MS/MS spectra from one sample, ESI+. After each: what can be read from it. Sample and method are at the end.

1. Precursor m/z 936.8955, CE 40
65.0392 2
67.0550 20 C5H7+
69.0705 15 C5H9+
71.0863 6 C5H11+
74.0971 11
79.0547 8 C6H7+
81.0704 24 C6H9+
83.0862 6 C6H11+
85.1016 23 C6H13+
88.1126 8
91.0548 7 C7H7+
93.0703 9 C7H9+
95.0859 22 C7H11+
97.1015 6 C7H13+
102.1280 100
105.0707 3
107.0861 6 C8H11+
109.1014 8 C8H13+
408.1001 3
521.8616 2
623.5049 5
624.5068 8
651.5336 5
653.5504 3
654.5516 6
655.5620 3
656.5655 6
660.0834 3
Call: Tentative composition C59H118NO6+. Estimated probability 0.52. The spectrum may be mixed. Observed at 1000 s.

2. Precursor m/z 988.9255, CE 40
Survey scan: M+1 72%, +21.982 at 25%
71.0862 1
74.0971 10
75.1004 1
81.0703 2
85.1017 19 C6H13+
88.1126 5
102.1280 100
643.6052 2
Call: Tentative composition C63H122NO6+. Class: Glycerolipids. Estimated probability 0.84. Observed at 1001 s.

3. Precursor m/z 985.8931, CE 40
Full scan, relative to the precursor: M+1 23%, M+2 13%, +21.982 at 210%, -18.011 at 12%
69.0706 41 C5H9+
79.0548 47 C6H7+
81.0704 100 C6H9+
82.0739 22
83.0860 30 C6H11+
88.1126 21 C5H14N+
91.0548 29 C7H7+
93.0704 43 C7H9+
95.0860 79 C7H11+
96.0892 22
97.1015 21 C7H13+
102.1280 27 C6H16N+
109.1013 38 C8H13+
600.5068 30
601.5099 35 C38H67NO4+•
628.5355 21 C40H70NO4+
629.5408 23 C40H71NO4+•
630.5463 21 C40H72NO4+
656.5682 31
657.5758 44 C38H77N2O6+
658.5767 36 C42H76NO4+
660.6005 21
661.6011 37 C42H79NO4+•
662.6057 27
685.6050 33 C44H79NO4+•
686.6115 55 C44H80NO4+
687.6199 53 C44H81NO4+•
688.6208 59
Call: Tentative composition C62H117N2O6+. This ion alone may not settle the call. Estimated probability 0.74. Observed at 1001 s.

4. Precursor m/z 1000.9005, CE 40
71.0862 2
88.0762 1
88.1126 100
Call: Tentative composition C64H120NO6+. The selected precursor is its M+2 isotope peak. Estimated probability 0.56. The spectrum may be mixed. Observed at 1001 s.

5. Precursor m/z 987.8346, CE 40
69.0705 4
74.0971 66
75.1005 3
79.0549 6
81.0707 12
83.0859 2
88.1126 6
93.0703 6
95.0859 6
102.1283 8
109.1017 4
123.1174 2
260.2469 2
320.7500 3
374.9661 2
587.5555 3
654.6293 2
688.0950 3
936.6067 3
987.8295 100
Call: Low-mass fragments fit 109.1017 C8H13+, 102.1283 C6H16N+, 95.0859 C7H11+, 93.0703 C7H9+, 88.1126 C5H14N+, 81.0707 C6H9+, 79.0549 C6H7+, 74.0971 C4H12N+, 69.0705 C5H9+. The spectrum may be mixed. Observed at 1002 s.

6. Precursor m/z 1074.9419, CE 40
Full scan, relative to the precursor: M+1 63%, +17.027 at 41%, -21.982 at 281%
81.0702 21 C6H9+
85.1017 41 C6H13+
85.9739 23
102.1281 100
340.2482 25 C19H34NO4+
444.3377 24 C32H44O+•
682.9211 26
Call: Tentative composition C70H124NO6+. Estimated probability 0.59. Observed at 1002 s.

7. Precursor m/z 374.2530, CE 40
58.0660 32 C3H8N+
60.0816 15 C3H10N+
74.0972 9 C4H12N+
88.1126 100 C5H14N+
91.0547 11 C7H7+
102.1281 24 C6H16N+
105.0702 18 C8H9+
119.0861 7 C9H11+
133.0648 29 C9H9O+
224.0136 6
280.2828 5
Call: Tentative composition C19H36NO6+. Estimated probability 0.73. The spectrum may be mixed. Observed at 1002 s.

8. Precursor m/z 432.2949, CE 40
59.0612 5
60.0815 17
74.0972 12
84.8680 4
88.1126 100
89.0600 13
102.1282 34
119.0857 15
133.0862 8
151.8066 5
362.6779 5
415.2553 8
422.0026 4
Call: Ranked ion formulas (unconfirmed): C22H42NO7+ (77% of fragment height). Under C22H42NO7+: fragments: 133.0862 C6H13O3+, 119.0857 C9H11+, 102.1282 C6H16N+, 89.0600 C4H9O2+, 88.1126 C5H14N+, 74.0972 C4H12N+, 60.0815 C3H10N+. The spectrum may be mixed. Observed at 1002 s.

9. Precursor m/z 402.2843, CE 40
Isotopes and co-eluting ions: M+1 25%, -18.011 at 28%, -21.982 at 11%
59.0611 7
60.0815 19 C3H10N+
74.0971 5 C4H12N+
85.1014 6 C6H13+
88.1125 100 C5H14N+
90.8608 4
102.1279 31 C6H16N+
104.8491 4
253.8187 5
283.2629 15 C18H35O2+
284.1499 5
Call: Tentative composition C21H40NO6+. Estimated probability 0.72. Observed at 1002 s.

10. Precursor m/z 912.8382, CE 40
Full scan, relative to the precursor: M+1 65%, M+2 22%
67.0548 30 C5H7+
69.0706 14 C5H9+
71.0862 59 C5H11+
79.0547 19 C6H7+
81.0703 42 C6H9+
85.1017 32 C6H13+
88.1125 16
91.0545 14 C7H7+
93.0707 18 C7H9+
95.0806 14
95.0861 45 C7H11+
109.1012 15 C8H13+
172.0257 14 C6H6NO5+
302.9831 14
359.4210 14
378.2859 13
452.3979 14
492.8516 12
565.5547 100 C37H73O3+
591.5704 29 C39H75O3+
599.5022 43 C39H67O4+
611.5413 18 C41H71O3+
629.5482 20
639.5673 20
655.5653 20 C43H75O4+
744.2471 17
Call: Tentative composition C59H110NO5+. Estimated probability 0.50. Observed at 1003 s.

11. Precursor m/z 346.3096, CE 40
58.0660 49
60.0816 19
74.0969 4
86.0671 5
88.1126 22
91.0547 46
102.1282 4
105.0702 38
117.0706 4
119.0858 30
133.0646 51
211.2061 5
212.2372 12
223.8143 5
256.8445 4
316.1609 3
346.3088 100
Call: Ranked ion formulas (unconfirmed): C23H40NO+ (87% of fragment height). The first would be C23H39NO as [M+H]+. Under C23H40NO+: fragment formulas: 212.2372 C14H30N+, 211.2061 C14H27O+, 133.0646 C9H9O+, 119.0858 C9H11+, 117.0706 C9H9+, 105.0702 C8H9+, 102.1282 C6H16N+, 91.0547 C7H7+, 88.1126 C5H14N+, 74.0969 C4H12N+, 60.0816 C3H10N+, 58.0660 C3H8N+. The spectrum may be mixed. Observed at 1004 s.

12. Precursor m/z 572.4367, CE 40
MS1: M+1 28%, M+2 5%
57.0707 16 C4H9+
60.0815 10
71.0863 18 C5H11+
85.1018 16 C6H13+
87.0447 11 C4H7O2+
88.1126 62
89.0602 100 C4H9O2+
102.1281 20
133.0858 53 C6H13O3+
148.1847 8
177.1124 29 C8H17O4+
225.0565 8
270.0099 9
415.2563 13 C18H39O10+
555.4073 10
Call: Ion formula C28H62NO10+; adduct and structure open. Class: Organooxygen compounds. A better scan would help confirm this. Estimated probability 0.98. Observed at 1004 s.

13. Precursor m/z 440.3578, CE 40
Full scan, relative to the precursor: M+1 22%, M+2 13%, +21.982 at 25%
57.0708 19 C4H9+
60.0816 15
71.0864 15 C5H11+
76.0840 9
85.1018 24 C6H13+
88.1126 76
89.0601 100 C4H9O2+
102.0212 9
102.1280 23
129.1629 9
133.0854 52 C6H13O3+
214.1910 8
283.1741 51
306.2062 9
423.3303 14 C22H47O7+
Call: Tentative composition C22H50NO7+. Class: Organooxygen compounds. Estimated probability 0.87. Observed at 1004 s.

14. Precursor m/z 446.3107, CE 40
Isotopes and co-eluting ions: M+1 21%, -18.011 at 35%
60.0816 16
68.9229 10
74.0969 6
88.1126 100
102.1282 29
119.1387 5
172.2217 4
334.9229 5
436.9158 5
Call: Ranked ion formulas (unconfirmed): C23H44NO7+ (65% of fragment height). Under C23H44NO7+: peaks explained: 102.1282 C6H16N+, 88.1126 C5H14N+, 74.0969 C4H12N+, 60.0816 C3H10N+. Observed at 1004 s.

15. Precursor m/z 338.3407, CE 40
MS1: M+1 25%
55.0550 25 C4H7+
57.0707 36 C4H9+
67.0550 20 C5H7+
69.0706 44 C5H9+
71.0860 17 C5H11+
81.0707 24 C6H9+
83.0860 20 C6H11+
88.1127 19 C5H14N+
91.0547 20 C7H7+
95.0862 26 C7H11+
100.0766 14 C5H10NO+
107.0856 14 C8H11+
109.1012 14 C8H13+
135.8949 17
166.1488 13
171.1378 25
316.6886 14
321.3142 31 C22H41O+
338.3403 100 C22H44NO+ precursor
Call: C22H44NO+; most likely C22H43NO as [M+H]+. No structure assigned. Estimated probability 0.89. Observed at 1004 s.

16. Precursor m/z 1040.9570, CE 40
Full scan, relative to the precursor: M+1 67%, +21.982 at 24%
74.0970 3
77.8838 1
85.1017 5 C6H13+
86.0971 1
88.1126 100
102.1281 23
184.0732 7
522.3522 1
Call: Tentative composition C67H126NO6+. Class: Glycerolipids. Estimated probability 0.87. Observed at 1005 s.

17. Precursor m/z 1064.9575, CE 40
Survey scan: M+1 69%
74.0971 69
82.0403 12
85.1017 17 C6H13+
88.1127 53
90.8979 10
91.0311 10
102.1281 100
109.0667 10
184.0738 14 C9H12O4+•
191.1457 11
290.9050 13
370.2500 11 C24H34O3+•
419.8731 12
602.7263 13
Call: Tentative composition C69H126NO6+. Estimated probability 0.73. Observed at 1006 s.

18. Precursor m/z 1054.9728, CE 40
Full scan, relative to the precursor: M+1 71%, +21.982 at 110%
85.1016 20 C6H13+
88.1125 13
102.1280 100
146.0952 2
678.7721 2
1037.0106 2
Call: Tentative composition C68H128NO6+. Class: Glycerolipids. Estimated probability 0.83. Observed at 1006 s.

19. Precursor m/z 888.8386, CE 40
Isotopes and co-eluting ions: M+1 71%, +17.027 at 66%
67.0550 18 C5H7+
69.0706 25 C5H9+
71.0862 38 C5H11+
79.0547 5 C6H7+
81.0704 19 C6H9+
83.0860 16 C6H11+
85.1017 22 C6H13+
93.0703 6 C7H9+
95.0859 19 C7H11+
97.1017 11 C7H13+
99.1172 3
107.0857 4 C8H11+
109.1015 6 C8H13+
111.1168 2
119.0854 2
121.1013 4
123.1165 3
135.1175 2
147.1167 2
561.5236 25 C37H69O3+
563.5374 7
587.5380 8 C39H71O3+
589.5541 53 C39H73O3+
591.5698 100 C39H75O3+
601.5190 11
603.5312 6
615.5706 12 C41H75O3+
629.5505 9
Call: Tentative composition C57H110NO5+. Observed at 1006 s.

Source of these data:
Organism: Mus musculus
Instrument: Thermo Q Exactive Plus Orbitrap
Material: heart
Treatment: sham surgery (control)
Method: positive ion mode, reversed phase C18
Time: 2 weeks post-surgery
Genotype: Fgf21 floxed control (wild type)
Sample metadata: sample source: Heart
Study: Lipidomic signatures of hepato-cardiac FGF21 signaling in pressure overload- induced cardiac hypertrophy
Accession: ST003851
